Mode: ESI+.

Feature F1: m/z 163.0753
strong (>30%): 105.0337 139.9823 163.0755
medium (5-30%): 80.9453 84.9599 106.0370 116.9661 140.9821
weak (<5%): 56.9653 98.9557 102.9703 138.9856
Composition C10H11O2+; not identified further. Possibly formed in the source. Observed at 1.2 min.

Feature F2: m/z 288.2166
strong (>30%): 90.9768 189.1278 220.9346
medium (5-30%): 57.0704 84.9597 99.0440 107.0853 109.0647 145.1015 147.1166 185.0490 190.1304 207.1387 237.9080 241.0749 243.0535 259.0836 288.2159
Best ion formula, uncertain: C15H30NO4+. A better scan would help confirm this. Much of the strong signal is not assigned to this ion. Observed at 1.3 min.

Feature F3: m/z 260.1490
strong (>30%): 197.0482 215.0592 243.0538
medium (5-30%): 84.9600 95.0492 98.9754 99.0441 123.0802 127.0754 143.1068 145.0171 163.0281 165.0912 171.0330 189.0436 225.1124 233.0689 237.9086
Precursor loses H2O + NH3 to 225.1124. Best ion formula, uncertain: C12H22NO5+. A better scan would help confirm this. Much of the strong signal is not assigned to this ion. Observed at 1.3 min.

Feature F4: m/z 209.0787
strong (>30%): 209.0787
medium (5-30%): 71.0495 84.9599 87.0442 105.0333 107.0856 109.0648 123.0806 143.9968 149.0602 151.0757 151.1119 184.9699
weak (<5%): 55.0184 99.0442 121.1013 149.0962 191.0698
C9H14NaO4+; most likely C9H14O4 as [M+Na]+. No structure assigned. This ion alone may not settle the call. (p = 0.77). Observed at 1.3 min.

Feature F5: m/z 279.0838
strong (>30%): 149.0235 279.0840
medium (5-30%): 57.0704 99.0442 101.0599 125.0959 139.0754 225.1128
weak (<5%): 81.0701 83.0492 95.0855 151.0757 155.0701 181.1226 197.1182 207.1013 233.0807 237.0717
Best ion formula, uncertain: C12H16NaO6+. (p = 0.60). Observed at 1.3 min.

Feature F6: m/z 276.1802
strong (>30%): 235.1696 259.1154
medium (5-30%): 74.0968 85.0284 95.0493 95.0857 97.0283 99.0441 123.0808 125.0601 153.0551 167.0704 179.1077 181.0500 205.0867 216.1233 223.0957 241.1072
Best ion formula, uncertain: C13H26NO5+. This ion alone may not settle the call. Much of the strong signal is not assigned to this ion. Observed at 1.3 min.

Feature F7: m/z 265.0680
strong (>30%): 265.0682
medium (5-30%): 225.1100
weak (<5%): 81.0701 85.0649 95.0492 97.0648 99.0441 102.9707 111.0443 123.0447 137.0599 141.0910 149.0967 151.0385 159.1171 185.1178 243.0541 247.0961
C11H14NaO6+; most likely C11H14O6 as [M+Na]+. No structure assigned. This ion alone may not settle the call. (p = 0.93). Observed at 1.3 min.

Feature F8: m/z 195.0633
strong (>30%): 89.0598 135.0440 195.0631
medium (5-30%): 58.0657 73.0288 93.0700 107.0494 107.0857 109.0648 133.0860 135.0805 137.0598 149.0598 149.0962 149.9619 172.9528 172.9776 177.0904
Best ion formula, uncertain: C8H12NaO4+. A better scan would help confirm this. (p = 0.77). Observed at 1.3 min.

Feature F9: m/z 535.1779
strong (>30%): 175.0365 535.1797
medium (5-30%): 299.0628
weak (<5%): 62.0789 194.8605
C24H32NaO12+; most likely C24H32O12 as [M+Na]+. No structure assigned. A better scan would help confirm this. (p = 0.86). Observed at 1.3 min.

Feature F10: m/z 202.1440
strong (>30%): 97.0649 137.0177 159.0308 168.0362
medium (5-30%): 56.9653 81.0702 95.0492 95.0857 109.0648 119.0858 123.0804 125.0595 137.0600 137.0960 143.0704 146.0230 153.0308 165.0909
Precursor loses C3H9N to 143.0704. C10H20NO3+; most likely C10H16O3 as [M+NH4]+. No structure assigned. Much of the strong signal is not assigned to this ion. Observed at 1.3 min.

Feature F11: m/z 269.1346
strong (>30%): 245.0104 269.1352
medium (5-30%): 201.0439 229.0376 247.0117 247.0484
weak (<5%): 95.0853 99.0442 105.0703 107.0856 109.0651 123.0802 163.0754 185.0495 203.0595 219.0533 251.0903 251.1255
Precursor loses H2O to 251.1255. Small ions: 107.0856 C8H11+, 105.0703 C8H9+, 95.0853 C7H11+. Observed at 1.3 min.

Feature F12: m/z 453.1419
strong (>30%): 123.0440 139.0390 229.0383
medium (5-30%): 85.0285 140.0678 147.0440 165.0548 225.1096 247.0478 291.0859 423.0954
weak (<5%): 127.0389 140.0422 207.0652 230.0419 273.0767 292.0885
Best ion formula, uncertain: C21H25O11+. A better scan would help confirm this. (p = 0.61). Observed at 1.3 min.
Candidates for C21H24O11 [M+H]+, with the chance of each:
- Catechin 7-O-glucopyranoside, OCC1OC(Oc2cc(O)c3c(c2)OC(c2ccc(O)c(O)c2)C(O)C3)C(O)C(O)C1O, p=0.27
- Catechin-5-O-glucoside, OCC1OC(Oc2cc(O)cc3c2CC(O)C(c2ccc(O)c(O)c2)O3)C(O)C(O)C1O, p=0.09
- Catechin 4'-O-glucopyranoside, OCC1OC(Oc2ccc(C3Oc4cc(O)cc(O)c4CC3O)cc2O)C(O)C(O)C1O, p=0.04
- Catechin 3'-glucoside, OCC1OC(Oc2cc(C3Oc4cc(O)cc(O)c4CC3O)ccc2O)C(O)C(O)C1O, p=0.03
- none of these, p=0.57

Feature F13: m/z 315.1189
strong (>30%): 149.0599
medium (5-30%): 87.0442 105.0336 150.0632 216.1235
Small ions: 87.0442 C4H7O2+. Candidate ion formulas, none certain: C13H19N2O7+ (100% of fragment height). If right, neutral C13H18N2O7, [M+H]+. Observed at 1.3 min.

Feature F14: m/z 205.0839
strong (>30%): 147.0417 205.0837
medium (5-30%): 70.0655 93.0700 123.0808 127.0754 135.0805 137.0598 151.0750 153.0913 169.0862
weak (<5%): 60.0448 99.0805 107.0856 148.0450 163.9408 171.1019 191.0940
Best ion formula, uncertain: C10H14NaO3+. (p = 0.65). Observed at 1.4 min.
Candidates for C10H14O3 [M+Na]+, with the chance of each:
- 2,2,6-trimethyl-7,7a-dihydro-3aH-1,3-benzodioxol-4-one, CC1=CC(=O)C2OC(C)(C)OC2C1, p=0.05
- 2,2-dimethyl-4,4a,8,8a-tetrahydro-1,3-benzodioxin-5-one, CC1(C)OCC2C(=O)C=CCC2O1, p=0.04
- 2,2,3a-trimethyl-4,7a-dihydro-1,3-benzodioxol-5-one, CC1(C)OC2C=CC(=O)CC2(C)O1, p=0.03
- none of these, p=0.88

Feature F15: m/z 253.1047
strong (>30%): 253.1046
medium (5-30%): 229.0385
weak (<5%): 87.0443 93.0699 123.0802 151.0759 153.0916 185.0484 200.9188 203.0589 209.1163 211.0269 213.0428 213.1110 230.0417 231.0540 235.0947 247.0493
Precursor loses H2O to 235.0947. C11H18NaO5+; most likely C11H18O5 as [M+Na]+. No structure assigned. Observed at 1.4 min.

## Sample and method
Species: Homo sapiens
MS platform: Q Exactive
Material: arm skin swab
Extract: ethanol-water (9:1)
Method: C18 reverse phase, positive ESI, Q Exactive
Time: day 7
Accession: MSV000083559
